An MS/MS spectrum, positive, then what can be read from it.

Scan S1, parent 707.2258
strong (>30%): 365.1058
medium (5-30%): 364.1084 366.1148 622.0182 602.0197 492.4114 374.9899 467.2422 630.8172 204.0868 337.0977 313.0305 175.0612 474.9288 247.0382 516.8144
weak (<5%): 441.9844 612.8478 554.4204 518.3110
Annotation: Best ion formula, uncertain: C24H44NaO22+. A better scan would help confirm this. Observed at 1.3 min.
Peak assignments: 366.1148: C14H22O11+• | 337.0977: C9H21O13+

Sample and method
Source: Homo sapiens
Instrument: maXis
Sample metadata: clinical group: healthy; method: positive ESI, C18 RP-UPLC, maXis Impact, 5 uL injection; extract: methanol-water (4:1); material: breast milk
Tags: breast milk, GNPS, SEED CMI
